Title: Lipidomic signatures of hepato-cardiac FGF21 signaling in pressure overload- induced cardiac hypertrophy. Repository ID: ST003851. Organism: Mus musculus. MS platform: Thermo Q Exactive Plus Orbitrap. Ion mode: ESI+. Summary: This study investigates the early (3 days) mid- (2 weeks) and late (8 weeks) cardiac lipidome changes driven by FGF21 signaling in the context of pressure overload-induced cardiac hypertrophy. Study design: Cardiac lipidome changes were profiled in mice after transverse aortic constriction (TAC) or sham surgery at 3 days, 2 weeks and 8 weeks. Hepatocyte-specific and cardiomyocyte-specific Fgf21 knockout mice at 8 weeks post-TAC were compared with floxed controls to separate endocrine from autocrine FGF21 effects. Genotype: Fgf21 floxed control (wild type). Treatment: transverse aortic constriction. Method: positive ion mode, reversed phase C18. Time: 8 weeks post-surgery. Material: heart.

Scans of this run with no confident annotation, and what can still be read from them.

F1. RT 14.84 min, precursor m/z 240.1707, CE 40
strong (>30%): 58.066 [C3H8N+ loss of C9H14N2O2] 70.066 [C4H8N+ loss of C8H14N2O2] 71.050 [C4H7O+ loss of C8H15N3O] 208.144 240.171 [precursor]
medium (5-30%): 56.050 [C3H6N+ loss of C9H16N2O2] 72.082 [C4H10N+ loss of C8H12N2O2] 82.066 [C5H8N+ loss of C7H14N2O2] 84.082 [C5H10N+ loss of C7H12N2O2] 85.077 [C4H9N2+ loss of C8H13NO2] 98.097 [C6H12N+ loss of C6H10N2O2] 99.081 [C6H11O+ loss of C6H11N3O] 108.081 [C7H10N+ loss of C5H12N2O2] 124.113 [C8H14N+ loss of C4H8N2O2] 125.108 [C7H13N2+ loss of C5H9NO2] 138.092 [C8H12NO+ loss of C4H10N2O] 142.159 [C9H20N+ loss of C3H2N2O2] 166.134 180.101 180.150 [C10H18N3+ loss of C2H4O2] 183.159 222.161 [C12H20N3O+ loss of H2O]
Annotation: Tentative composition C12H22N3O2+. Another ion of the same compound would help confirm this. The spectrum may be mixed.

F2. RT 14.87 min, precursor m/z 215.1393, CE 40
strong (>30%): 58.066 [C3H8N+ loss of C7H11NO3] 99.081 [C6H11O+ loss of C4H8N2O2] 155.118 173.129 [C8H17N2O2+ loss of C2H2O] 215.138 [precursor]
medium (5-30%): 56.050 [C3H6N+ loss of C7H13NO3] 70.066 [C4H8N+ loss of C6H11NO3] 74.025 [C2H4NO2+ loss of C8H15NO] 84.081 [C5H10N+ loss of C5H9NO3] 85.066 [C5H9O+ loss of C5H10N2O2] 86.097 [C5H12N+ loss of C5H7NO3] 98.097 [C6H12N+ loss of C4H7NO3] 101.060 [C5H9O2+ loss of C5H10N2O] 110.097 [C7H12N+ loss of C3H7NO3] 116.071 [C5H10NO2+ loss of C5H9NO] 126.092 [C7H12NO+ loss of C3H7NO2] 141.127 142.122 [C8H16NO+ loss of C2H3NO2] 155.082 [C7H11N2O2+ loss of C3H8O] 156.102 [C8H14NO2+ loss of C2H5NO] 197.128 197.174
Annotation: Ion C10H19N2O3+, likely [M+H]+ of C10H18N2O3; structure open. The spectrum may be mixed.

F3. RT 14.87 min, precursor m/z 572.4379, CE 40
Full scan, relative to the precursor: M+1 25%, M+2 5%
strong (>30%): 89.060 [C4H9O2+] 133.086 [C6H13O3+]
medium (5-30%): 57.071 [C4H9+] 58.066 71.086 [C5H11+] 85.102 [C6H13+] 87.045 [C4H7O2+] 116.107 177.112 415.252 555.411
weak (<5%): 73.066 [C4H9O+] 221.139 [C10H21O5+]
Annotation: Tentatively CCCCCCCCCCOCCOCCOCCOCCOCCOCCOCCOCCOCCO or a related isomer (C28H58O10, [M+NH4]+). Class: Organooxygen compounds.
Structure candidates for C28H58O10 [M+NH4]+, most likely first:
- CCCCCCCCCCOCCOCCOCCOCCOCCOCCOCCOCCOCCO: 0.52
- CC(C)CCCCCCCOCCOCCOCCOCCOCCOCCOCCOCCOCCO: 0.04
- not listed: 0.44

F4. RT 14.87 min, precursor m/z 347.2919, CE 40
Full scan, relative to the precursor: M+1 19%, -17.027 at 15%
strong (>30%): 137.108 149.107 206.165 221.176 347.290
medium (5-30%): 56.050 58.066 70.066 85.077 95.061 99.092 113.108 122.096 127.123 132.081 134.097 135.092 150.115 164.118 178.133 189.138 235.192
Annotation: Low-mass fragments fit 137.108 C8H13N2+, 127.123 C7H15N2+, 113.108 C6H13N2+, 99.092 C5H11N2+, 95.061 C5H7N2+, 85.077 C4H9N2+, 70.066 C4H8N+.

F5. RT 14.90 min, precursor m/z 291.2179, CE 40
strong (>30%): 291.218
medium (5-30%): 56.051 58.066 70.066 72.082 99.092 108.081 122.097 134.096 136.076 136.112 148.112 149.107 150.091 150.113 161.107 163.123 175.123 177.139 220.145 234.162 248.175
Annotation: Low-mass fragments fit 136.112 C9H14N+, 136.076 C8H10NO+, 108.081 C7H10N+, 99.092 C5H11N2+, 72.082 C4H10N+, 70.066 C4H8N+. Commonly read as 136.076 (tyrosine immonium), 70.066 (proline immonium), though other structures fit. The spectrum may be mixed.

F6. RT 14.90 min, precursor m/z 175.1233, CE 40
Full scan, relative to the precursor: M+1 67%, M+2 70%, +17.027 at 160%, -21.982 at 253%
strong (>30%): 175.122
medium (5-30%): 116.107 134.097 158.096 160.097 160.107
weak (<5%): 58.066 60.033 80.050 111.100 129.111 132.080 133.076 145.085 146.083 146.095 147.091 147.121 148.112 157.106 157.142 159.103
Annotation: Neutral losses: NH3 to 158.096, C2H4 to 147.091, C3H6 to 133.076. Low-mass fragments fit 159.103 C8H15O3+, 133.076 C8H9N2+, 80.050 C5H6N+.

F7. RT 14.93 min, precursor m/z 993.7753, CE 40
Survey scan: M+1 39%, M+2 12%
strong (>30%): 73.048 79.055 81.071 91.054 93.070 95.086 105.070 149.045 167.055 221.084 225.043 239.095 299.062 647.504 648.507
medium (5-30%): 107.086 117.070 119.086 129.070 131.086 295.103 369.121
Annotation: Low-mass fragments fit 131.086 C10H11+, 129.070 C10H9+, 119.086 C9H11+, 117.070 C9H9+, 107.086 C8H11+, 105.070 C8H9+, 95.086 C7H11+, 93.070 C7H9+, 81.071 C6H9+, 79.055 C6H7+.

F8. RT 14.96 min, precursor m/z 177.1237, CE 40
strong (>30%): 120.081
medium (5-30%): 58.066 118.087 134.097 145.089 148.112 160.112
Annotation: Low-mass fragments fit 118.087 C5H12NO2+. The spectrum may be mixed.

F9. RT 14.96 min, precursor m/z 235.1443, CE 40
strong (>30%): 58.066 [C3H8N+ loss of C10H11NO2] 70.066 [C4H8N+ loss of C9H11NO2] 72.082 [C4H10N+ loss of C9H9NO2] 94.066 [C6H8N+ loss of C7H11NO2] 108.081 [C7H10N+ loss of C6H9NO2] 122.097 123.092 [C7H11N2+ loss of C6H8O2] 134.097 135.092 149.107 [C9H13N2+ loss of C4H6O2] 151.123 [C9H15N2+ loss of C4H4O2] 163.123 [C10H15N2+ loss of C3H4O2] 164.119 175.121 178.134 189.139 192.153 193.133 206.166 235.145 [precursor]
medium (5-30%): 120.081 192.138
Annotation: Tentative composition C13H19N2O2+. Another ion of the same compound would help confirm this. The spectrum may be mixed.

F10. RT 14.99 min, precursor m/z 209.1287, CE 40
strong (>30%): 58.066 [C3H8N+ loss of C8H9NO2] 70.066 [C4H8N+ loss of C7H9NO2] 84.082 [C5H10N+ loss of C6H7NO2] 110.097 [C7H12N+ loss of C4H5NO2] 140.107 [C8H14NO+ loss of C3H3NO] 152.107 [C9H14NO+ loss of C2H3NO] 209.128 [precursor]
medium (5-30%): 56.050 [C3H6N+ loss of C8H11NO2] 96.081 [C6H10N+ loss of C5H7NO2] 98.097 [C6H12N+ loss of C5H5NO2] 108.081 [C7H10N+ loss of C4H7NO2] 122.097 124.112 [C8H14N+ loss of C3H3NO2] 134.097 136.112 [C9H14N+ loss of C2H3NO2] 138.092 [C8H12NO+ loss of C3H5NO] 151.087 [C8H11N2O+ loss of C3H6O] 151.123 [C9H15N2+ loss of C2H2O2] 152.127 166.122 167.118 [C9H15N2O+ loss of C2H2O] 191.154
Annotation: Tentative composition C11H17N2O2+. Another ion of the same compound would help confirm this. The spectrum may be mixed.

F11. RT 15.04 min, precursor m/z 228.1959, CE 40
strong (>30%): 58.066 [C3H8N+ loss of C10H18O2] 74.061 [C3H8NO+ loss of C10H18O] 168.113
medium (5-30%): 59.050 [C3H7O+ loss of C10H19NO] 59.061 70.066 [C4H8N+ loss of C9H18O2] 71.050 [C4H7O+ loss of C9H19NO] 84.081 [C5H10N+ loss of C8H16O2] 85.077 98.097 [C6H12N+ loss of C7H14O2] 112.076 [C6H10NO+ loss of C7H16O] 113.071 125.071 127.087 154.123 [C9H16NO+ loss of C4H10O] 155.118 167.118 168.137 198.160 199.144 213.126 228.195 [precursor]
Annotation: Tentative composition C13H26NO2+. The spectrum may be mixed.

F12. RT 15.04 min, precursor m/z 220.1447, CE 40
strong (>30%): 136.076 [C8H10NO+ loss of C4H8N2] 145.089 [C10H11N+•] 160.112 [C11H14N+ loss of CH4N2O] 220.145 [precursor]
medium (5-30%): 85.077 [C4H9N2+ loss of C8H9NO] 94.066 [C6H8N+ loss of C6H10N2O] 120.081 122.097 134.097 136.112 [C9H14N+ loss of C3H4N2O] 137.084 144.081 [C10H10N+ loss of C2H8N2O] 148.112 [C10H14N+ loss of C2H4N2O] 160.076 [C10H10NO+ loss of C2H8N2] 162.128 163.086 163.122 163.132 164.094 175.123 177.138 178.086
Annotation: Tentative composition C12H18N3O+. The spectrum may be mixed.

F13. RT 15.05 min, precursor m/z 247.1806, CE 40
strong (>30%): 134.097 135.100 187.123 [C12H15N2+ loss of C3H8O] 247.181 [precursor]
medium (5-30%): 70.066 [C4H8N+ loss of C11H15NO] 113.108 [C6H13N2+ loss of C9H10O] 114.111 135.092 146.096 [C10H12N+ loss of C5H11NO] 148.112 [C10H14N+ loss of C5H9NO] 149.106 160.076 [C10H10NO+ loss of C5H13N] 161.107 [C10H13N2+ loss of C5H10O] 163.122 172.112 [C12H14N+ loss of C3H9NO] 175.123 [C11H15N2+ loss of C4H8O] 176.127 186.115 189.139 [C12H17N2+ loss of C3H6O] 190.122 190.135 201.139 [C13H17N2+ loss of C2H6O]
Annotation: Tentative composition C15H23N2O+. Another ion of the same compound would help confirm this. The spectrum may be mixed.

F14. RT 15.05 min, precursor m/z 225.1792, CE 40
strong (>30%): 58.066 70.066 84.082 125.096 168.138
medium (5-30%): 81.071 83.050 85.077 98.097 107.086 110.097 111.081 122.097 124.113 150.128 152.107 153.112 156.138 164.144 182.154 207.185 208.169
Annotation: No annotation. The spectrum may be mixed.

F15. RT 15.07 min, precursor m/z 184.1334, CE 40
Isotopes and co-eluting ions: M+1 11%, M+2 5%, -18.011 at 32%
strong (>30%): 58.066 [C3H8N+ loss of C7H10O2] 84.081 [C5H10N+ loss of C5H8O2] 85.065 [C5H9O+ loss of C5H9NO] 108.081 [C7H10N+ loss of C3H8O2] 126.092 [C7H12NO+ loss of C3H6O] 166.123 [C10H16NO+ loss of H2O] 184.133 [precursor]
medium (5-30%): 57.071 [C4H9+ loss of C6H9NO2] 67.055 [C5H7+ loss of C5H11NO2] 82.066 [C5H8N+ loss of C5H10O2] 85.077 88.076 [C4H10NO+ loss of C6H8O] 97.065 [C6H9O+ loss of C4H9NO] 100.076 [C5H10NO+ loss of C5H8O] 109.065 [C7H9O+ loss of C3H9NO] 123.081 [C8H11O+ loss of C2H7NO] 124.076 [C7H10NO+ loss of C3H8O] 124.112 [C8H14N+ loss of C2H4O2] 137.096 [C9H13O+ loss of CH5NO] 141.091 [C8H13O2+ loss of C2H5N] 142.123 [C8H16NO+ loss of C2H2O] 167.106
Annotation: Ion C10H18NO2+, likely [M+H]+ of C10H17NO2; structure open.

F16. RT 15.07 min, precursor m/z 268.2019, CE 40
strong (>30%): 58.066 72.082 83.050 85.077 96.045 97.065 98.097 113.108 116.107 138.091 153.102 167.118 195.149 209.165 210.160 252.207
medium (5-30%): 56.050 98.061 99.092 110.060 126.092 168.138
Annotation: Low-mass fragments fit 116.107 C6H14NO+, 113.108 C6H13N2+, 110.060 C6H8NO+, 99.092 C5H11N2+, 98.097 C6H12N+, 98.061 C5H8NO+, 97.065 C6H9O+, 96.045 C5H6NO+, 85.077 C4H9N2+, 83.050 C5H7O+, 72.082 C4H10N+. The spectrum may be mixed.

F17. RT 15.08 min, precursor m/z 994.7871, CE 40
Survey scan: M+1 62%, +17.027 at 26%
strong (>30%): 79.055 [C6H7+] 81.071 [C6H9+] 91.054 [C7H7+] 93.071 [C7H9+] 95.086 [C7H11+] 105.070 [C8H9+] 117.070 [C9H9+] 131.086 [C10H11+] 221.085 [C15H11NO+•] 225.043 [C13H7NO3+•] 239.095 [C15H13NO2+•] 647.506 [C43H67O4+] 649.519
medium (5-30%): 73.048 119.086 [C9H11+] 121.102 [C9H13+] 129.070 [C10H9+] 133.102 [C10H13+] 145.101 [C11H13+] 149.045 [C5H9O5+] 295.103 697.518
Annotation: Composition C65H104NO6+; not identified further. Class: Glycerolipids.

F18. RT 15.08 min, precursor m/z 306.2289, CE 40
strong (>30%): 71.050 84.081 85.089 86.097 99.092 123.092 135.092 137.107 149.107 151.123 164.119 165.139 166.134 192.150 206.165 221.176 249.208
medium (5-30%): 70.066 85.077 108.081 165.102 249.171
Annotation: Low-mass fragments fit 165.139 C10H17N2+, 164.119 C9H14N3+, 123.092 C7H11N2+, 99.092 C5H11N2+, 86.097 C5H12N+, 85.077 C4H9N2+, 84.081 C5H10N+, 71.050 C4H7O+, 70.066 C4H8N+. Commonly read as 86.097 (leucine or isoleucine immonium), 84.081 (lysine or pipecolate immonium), 70.066 (proline immonium), though other structures fit. The spectrum may be mixed.

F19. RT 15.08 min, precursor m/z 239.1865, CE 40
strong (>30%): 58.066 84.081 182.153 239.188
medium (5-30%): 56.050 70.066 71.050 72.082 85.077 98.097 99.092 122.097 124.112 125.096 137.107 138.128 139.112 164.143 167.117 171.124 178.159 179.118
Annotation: Low-mass fragments fit 138.128 C9H16N+, 124.112 C8H14N+, 99.092 C5H11N2+, 98.097 C6H12N+, 85.077 C4H9N2+, 84.081 C5H10N+, 72.082 C4H10N+, 70.066 C4H8N+. Commonly read as 84.081 (lysine or pipecolate immonium), 70.066 (proline immonium), though other structures fit. The spectrum may be mixed.

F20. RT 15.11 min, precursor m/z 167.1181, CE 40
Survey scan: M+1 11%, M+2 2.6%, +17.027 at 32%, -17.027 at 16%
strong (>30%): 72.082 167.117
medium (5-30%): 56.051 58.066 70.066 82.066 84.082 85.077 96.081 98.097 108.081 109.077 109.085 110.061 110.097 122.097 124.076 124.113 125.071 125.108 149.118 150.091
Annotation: Neutral losses: NH3 to 150.091, C2H2O to 125.108, C3H6 to 125.071, HNCO to 124.113. Low-mass fragments fit 125.108 C7H13N2+, 125.071 C6H9N2O+, 124.113 C8H14N+, 124.076 C7H10NO+, 110.097 C7H12N+, 110.061 C6H8NO+, 109.077 C6H9N2+, 108.081 C7H10N+, 98.097 C6H12N+, 96.081 C6H10N+, 85.077 C4H9N2+, 84.082 C5H10N+, 82.066 C5H8N+, 72.082 C4H10N+, 70.066 C4H8N+. Commonly read as 84.082 (lysine or pipecolate immonium), 70.066 (proline immonium), though other structures fit.

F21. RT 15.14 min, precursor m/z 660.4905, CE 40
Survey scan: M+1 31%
strong (>30%): 89.060 [C4H9O2+] 133.086 [C6H13O3+]
medium (5-30%): 57.071 [C4H9+] 58.066 71.086 [C5H11+] 85.102 [C6H13+] 87.045 [C4H7O2+] 117.091 [C6H13O2+] 177.112 [C8H17O4+] 503.305
weak (<5%): 73.065 [C4H9O+] 221.138 308.294
Annotation: Tentatively CCCCCCCCCCOCCOCCOCCOCCOCCOCCOCCOCCOCCOCCOCCO or a related isomer (C32H66O12, [M+NH4]+). Class: Organooxygen compounds.
Structure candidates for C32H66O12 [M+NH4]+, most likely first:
- CCCCCCCCCCOCCOCCOCCOCCOCCOCCOCCOCCOCCOCCOCCO: 0.60
- not listed: 0.40

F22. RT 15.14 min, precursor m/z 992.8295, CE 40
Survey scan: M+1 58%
strong (>30%): 116.107 [C6H14NO+]
medium (5-30%): 99.081 [C6H11O+]
Annotation: Tentative composition C63H110NO7+. Another ion of the same compound would help confirm this.
